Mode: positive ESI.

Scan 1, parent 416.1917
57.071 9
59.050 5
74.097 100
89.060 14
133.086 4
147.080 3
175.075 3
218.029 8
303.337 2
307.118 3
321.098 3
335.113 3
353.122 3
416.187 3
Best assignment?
Candidate ion formulas, none certain: C19H30NO9+ (64% of fragment height). Assuming C19H30NO9+: peaks explained: 133.086 C6H13O3+, 89.060 C4H9O2+, 59.050 C3H7O+, 57.071 C4H9+. Eluted at 3.7 min.

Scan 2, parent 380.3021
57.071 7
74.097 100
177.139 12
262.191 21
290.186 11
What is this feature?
By mass alone: 74.097 C4H12N+. Eluted at 4.6 min.

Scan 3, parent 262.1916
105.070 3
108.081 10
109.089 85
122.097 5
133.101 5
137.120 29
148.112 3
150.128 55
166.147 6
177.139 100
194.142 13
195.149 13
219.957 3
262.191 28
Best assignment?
Candidate ion formulas, none certain: C15H24N3O+ (90% of fragment height). Top candidate: [M+H]+ of C15H23N3O. Assuming C15H24N3O+: assigned ions: 195.149 C11H19N2O+, 177.139 C11H17N2+, 150.128 C10H16N+, 133.101 C10H13+, 122.097 C8H12N+, 108.081 C7H10N+. Eluted at 4.5 min.

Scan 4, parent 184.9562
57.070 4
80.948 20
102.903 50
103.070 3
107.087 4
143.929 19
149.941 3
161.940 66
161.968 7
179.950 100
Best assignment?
Reads as inorganic or metal-containing ion. Eluted at 0.8 min.

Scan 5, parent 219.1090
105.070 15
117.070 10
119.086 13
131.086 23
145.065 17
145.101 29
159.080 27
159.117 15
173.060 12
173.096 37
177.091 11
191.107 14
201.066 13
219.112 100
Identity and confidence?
By mass alone: 159.117 C12H15+, 145.101 C11H13+, 119.086 C9H11+, 105.070 C8H9+. Eluted at 3.0 min.

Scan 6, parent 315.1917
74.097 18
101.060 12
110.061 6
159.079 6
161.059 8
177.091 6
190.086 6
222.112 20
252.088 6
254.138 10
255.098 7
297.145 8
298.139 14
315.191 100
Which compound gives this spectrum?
By mass alone: 110.061 C6H8NO+, 101.060 C5H9O2+, 74.097 C4H12N+. Eluted at 1.4 min.

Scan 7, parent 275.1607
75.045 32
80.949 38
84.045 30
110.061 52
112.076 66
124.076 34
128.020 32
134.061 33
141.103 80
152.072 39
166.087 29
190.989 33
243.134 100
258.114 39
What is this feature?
Candidate ion formulas, none certain: C12H23N2O5+ (55% of fragment height). Mass differences fit CH4O to 243.134. By mass alone: 141.103 C7H13N2O+, 124.076 C7H10NO+, 112.076 C6H10NO+, 110.061 C6H8NO+, 84.045 C4H6NO+, 75.045 C3H7O2+. Eluted at 0.9 min.

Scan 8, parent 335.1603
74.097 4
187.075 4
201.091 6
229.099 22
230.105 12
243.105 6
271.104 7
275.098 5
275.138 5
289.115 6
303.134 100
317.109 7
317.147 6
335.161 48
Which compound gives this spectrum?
Ion formula probably C17H23N2O5+. Eluted at 2.5 min.

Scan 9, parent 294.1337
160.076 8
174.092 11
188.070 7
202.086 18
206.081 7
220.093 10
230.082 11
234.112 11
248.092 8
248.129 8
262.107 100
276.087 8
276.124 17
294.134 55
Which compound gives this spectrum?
Ion C15H20NO5+, likely [M+H]+ of C15H19NO5; structure open. Eluted at 2.6 min.
Fragment ions: 160.076 C10H10NO+ (C5H10O4 lost); 174.092 C11H12NO+ (C4H8O4 lost); 230.082 C13H12NO3+ (C2H8O2 lost); 234.112 C13H16NO3+ (C2H4O2 lost); 248.092 C13H14NO4+ (C2H6O lost); 248.129 C14H18NO3+ (CH2O2 lost); 262.107 C14H16NO4+ (CH4O lost); 276.124 C15H18NO4+ (H2O lost); 294.134 precursor

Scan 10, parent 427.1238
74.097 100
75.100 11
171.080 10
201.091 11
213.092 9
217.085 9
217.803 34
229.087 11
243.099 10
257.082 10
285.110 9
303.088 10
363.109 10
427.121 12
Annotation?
Mass differences fit CH2O2 + H2O to 363.109. By mass alone: 74.097 C4H12N+. Eluted at 3.1 min.

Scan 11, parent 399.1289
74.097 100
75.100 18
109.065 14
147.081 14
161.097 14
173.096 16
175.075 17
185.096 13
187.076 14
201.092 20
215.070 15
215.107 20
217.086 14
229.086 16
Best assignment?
Ion C18H23O10+, likely [M+H]+ of C18H22O10; structure open. Eluted at 4.0 min.
Fragment ions: 109.065 C7H9O+; 147.081 C10H11O+; 161.097 C11H13O+; 173.096 C12H13O+; 187.076 C12H11O2+; 201.092 C13H13O2+ (C5H10O8 lost); 215.107 C14H15O2+ (C4H8O8 lost); 217.086 C13H13O3+ (C5H10O7 lost); 229.086 C14H13O3+ (C4H10O7 lost)

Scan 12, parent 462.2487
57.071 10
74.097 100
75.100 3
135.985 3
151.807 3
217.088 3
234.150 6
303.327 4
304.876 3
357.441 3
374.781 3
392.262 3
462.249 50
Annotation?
Candidate ion formulas, none certain: C25H36NO7+ (40% of fragment height). By mass alone: 74.097 C4H12N+. Eluted at 3.9 min.

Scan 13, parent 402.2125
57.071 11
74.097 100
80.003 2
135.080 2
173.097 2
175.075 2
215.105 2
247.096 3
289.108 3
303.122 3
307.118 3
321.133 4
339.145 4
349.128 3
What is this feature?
Ion formula probably C19H32NO8+. Another ion of the same compound would help confirm this. Eluted at 4.2 min.
Fragment ions: 57.071 C4H9+; 74.097 C4H12N+

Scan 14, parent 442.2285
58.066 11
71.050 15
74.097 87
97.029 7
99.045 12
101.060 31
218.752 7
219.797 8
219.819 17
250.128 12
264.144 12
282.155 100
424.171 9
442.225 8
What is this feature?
By mass alone: 101.060 C5H9O2+, 99.045 C5H7O2+, 97.029 C5H5O2+, 74.097 C4H12N+, 71.050 C4H7O+, 58.066 C3H8N+. Eluted at 1.7 min.

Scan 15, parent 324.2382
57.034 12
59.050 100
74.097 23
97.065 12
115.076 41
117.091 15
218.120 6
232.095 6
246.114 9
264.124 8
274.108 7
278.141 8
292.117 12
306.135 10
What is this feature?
By mass alone: 117.091 C6H13O2+, 115.076 C6H11O2+, 97.065 C6H9O+, 74.097 C4H12N+, 57.034 C3H5O+. Eluted at 4.7 min.

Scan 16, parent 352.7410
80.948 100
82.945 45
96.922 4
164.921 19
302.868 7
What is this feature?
Reads as inorganic or metal-containing ion. Eluted at 0.7 min.

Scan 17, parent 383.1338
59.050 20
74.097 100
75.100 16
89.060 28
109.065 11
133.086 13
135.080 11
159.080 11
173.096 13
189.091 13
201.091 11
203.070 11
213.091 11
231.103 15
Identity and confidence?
Ion formula probably C18H23O9+. Eluted at 4.6 min.
Fragment ions: 59.050 C3H7O+; 89.060 C4H9O2+; 109.065 C7H9O+; 133.086 C6H13O3+; 135.080 C9H11O+; 159.080 C11H11O+; 173.096 C12H13O+; 189.091 C12H13O2+ (C6H10O7 lost); 201.091 C13H13O2+ (C5H10O7 lost); 213.091 C14H13O2+ (C4H10O7 lost); 231.103 C14H15O3+ (C4H8O6 lost)

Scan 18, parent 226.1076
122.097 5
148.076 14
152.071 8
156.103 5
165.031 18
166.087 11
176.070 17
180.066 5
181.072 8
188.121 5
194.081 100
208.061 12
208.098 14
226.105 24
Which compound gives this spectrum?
Ion C11H16NO4+, likely [M+H]+ of C11H15NO4; structure open. Eluted at 1.5 min.
Fragment ions: 122.097 C8H12N+ (C3H4O4 lost); 148.076 C9H10NO+ (C2H6O3 lost); 152.071 C8H10NO2+ (C3H6O2 lost); 156.103 C8H14NO2+ (C3H2O2 lost); 166.087 C9H12NO2+ (C2H4O2 lost); 180.066 C9H10NO3+ (C2H6O lost); 194.081 C10H12NO3+ (CH4O lost); 208.098 C11H14NO3+ (H2O lost)

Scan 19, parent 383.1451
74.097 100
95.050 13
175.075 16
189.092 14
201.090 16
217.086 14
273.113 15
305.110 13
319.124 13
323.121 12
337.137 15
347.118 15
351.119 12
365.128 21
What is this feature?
Ion formula probably C17H23N2O8+. Another ion of the same compound would help confirm this. Eluted at 2.4 min.
Fragment ions: 74.097 C4H12N+; 95.050 C6H7O+; 189.092 C12H13O2+ (C5H10N2O6 lost); 217.086 C13H13O3+ (C4H10N2O5 lost); 273.113 C16H17O4+ (CH6N2O4 lost); 351.119 C16H19N2O7+ (CH4O lost)

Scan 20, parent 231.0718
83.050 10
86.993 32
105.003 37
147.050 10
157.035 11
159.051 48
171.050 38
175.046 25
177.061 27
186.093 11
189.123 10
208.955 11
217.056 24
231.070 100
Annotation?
Mass differences fit C2H4O2 to 171.050. Eluted at 1.1 min.

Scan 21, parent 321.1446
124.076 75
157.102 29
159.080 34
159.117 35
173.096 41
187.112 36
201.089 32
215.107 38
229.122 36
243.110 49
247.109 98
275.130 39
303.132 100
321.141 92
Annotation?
By mass alone: 157.102 C12H13+, 124.076 C7H10NO+. Eluted at 4.0 min.

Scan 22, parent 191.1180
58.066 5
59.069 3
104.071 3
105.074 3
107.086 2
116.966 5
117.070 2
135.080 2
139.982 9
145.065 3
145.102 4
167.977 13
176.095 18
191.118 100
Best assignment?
Ion C11H15N2O+, likely [M+H]+ of C11H14N2O; structure open. Eluted at 1.6 min.

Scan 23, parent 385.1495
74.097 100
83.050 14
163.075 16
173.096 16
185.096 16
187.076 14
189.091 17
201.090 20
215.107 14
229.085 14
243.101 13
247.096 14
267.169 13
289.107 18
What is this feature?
Ion formula probably C18H25O9+. Eluted at 4.7 min.
Fragment ions: 83.050 C5H7O+; 173.096 C12H13O+; 185.096 C13H13O+; 187.076 C12H11O2+ (C6H14O7 lost); 189.091 C12H13O2+ (C6H12O7 lost); 215.107 C14H15O2+ (C4H10O7 lost); 243.101 C15H15O3+ (C3H10O6 lost); 289.107 C16H17O5+ (C2H8O4 lost)

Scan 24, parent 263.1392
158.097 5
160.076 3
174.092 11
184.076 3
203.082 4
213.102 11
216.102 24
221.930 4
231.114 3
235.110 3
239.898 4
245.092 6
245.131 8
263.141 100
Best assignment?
Ion C14H19N2O3+, likely [M+H]+ of C14H18N2O3; structure open. Eluted at 1.4 min.
Fragment ions: 158.097 C11H12N+ (C3H7NO3 lost); 160.076 C10H10NO+ (C4H9NO2 lost); 174.092 C11H12NO+ (C3H7NO2 lost); 184.076 C12H10NO+ (C2H9NO2 lost); 203.082 C11H11N2O2+ (C3H8O lost); 216.102 C13H14NO2+ (CH5NO lost); 231.114 C13H15N2O2+ (CH4O lost); 263.141 precursor

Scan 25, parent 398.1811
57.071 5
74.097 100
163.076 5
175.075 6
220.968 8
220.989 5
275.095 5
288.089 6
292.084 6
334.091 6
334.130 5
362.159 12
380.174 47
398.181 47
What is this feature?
By mass alone: 74.097 C4H12N+. Eluted at 2.1 min.

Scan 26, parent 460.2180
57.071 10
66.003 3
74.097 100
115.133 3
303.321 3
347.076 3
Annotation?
Candidate ion formulas, none certain: C21H34NO10+ (50% of fragment height). By mass alone: 74.097 C4H12N+. Eluted at 2.8 min.

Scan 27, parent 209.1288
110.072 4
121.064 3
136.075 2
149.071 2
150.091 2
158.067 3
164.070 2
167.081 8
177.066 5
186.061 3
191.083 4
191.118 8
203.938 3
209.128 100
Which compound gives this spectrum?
Ion formula probably C11H17N2O2+. Eluted at 1.2 min.
Fragment ions: 121.064 C8H9O+ (C3H8N2O lost); 136.075 C8H10NO+ (C3H7NO lost); 149.071 C8H9N2O+ (C3H8O lost); 150.091 C9H12NO+ (C2H5NO lost); 167.081 C8H11N2O2+ (C3H6 lost); 191.118 C11H15N2O+ (H2O lost); 209.128 precursor

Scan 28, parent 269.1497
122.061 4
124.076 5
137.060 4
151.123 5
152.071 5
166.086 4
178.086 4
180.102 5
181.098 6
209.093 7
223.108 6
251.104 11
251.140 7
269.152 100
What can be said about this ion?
Ion formula probably C13H21N2O4+. Eluted at 1.4 min.
Fragment ions: 122.061 C7H8NO+ (C6H13NO3 lost); 124.076 C7H10NO+ (C6H11NO3 lost); 137.060 C8H9O2+ (C5H12N2O2 lost); 151.123 C9H15N2+ (C4H6O4 lost); 152.071 C8H10NO2+ (C5H11NO2 lost); 166.086 C9H12NO2+ (C4H9NO2 lost); 178.086 C10H12NO2+ (C3H9NO2 lost); 180.102 C10H14NO2+ (C3H7NO2 lost); 181.098 C9H13N2O2+ (C4H8O2 lost); 209.093 C10H13N2O3+ (C3H8O lost); 223.108 C11H15N2O3+ (C2H6O lost); 251.140 C13H19N2O3+ (H2O lost); 269.152 precursor

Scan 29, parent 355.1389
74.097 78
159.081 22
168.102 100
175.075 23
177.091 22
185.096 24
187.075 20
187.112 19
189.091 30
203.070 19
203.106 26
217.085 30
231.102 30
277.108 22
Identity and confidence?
Ion C17H23O8+, likely [M+H]+ of C17H22O8; structure open. Eluted at 4.7 min.
Fragment ions: 159.081 C11H11O+ (C6H12O7 lost); 175.075 C11H11O2+ (C6H12O6 lost); 177.091 C11H13O2+ (C6H10O6 lost); 185.096 C13H13O+ (C4H10O7 lost); 187.075 C12H11O2+ (C5H12O6 lost); 187.112 C13H15O+ (C4H8O7 lost); 203.070 C12H11O3+ (C5H12O5 lost); 231.102 C14H15O3+ (C3H8O5 lost); 277.108 C15H17O5+ (C2H6O3 lost)

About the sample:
Source given for the study: environmental samples
MS platform: Q Exactive HF
Preparation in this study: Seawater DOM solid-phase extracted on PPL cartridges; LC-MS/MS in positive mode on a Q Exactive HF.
Material: seawater dissolved organic matter
Setting: ocean cast 43
Method: LC-MS/MS positive mode, Q Exactive HF
Extract: PPL solid-phase extraction
Title: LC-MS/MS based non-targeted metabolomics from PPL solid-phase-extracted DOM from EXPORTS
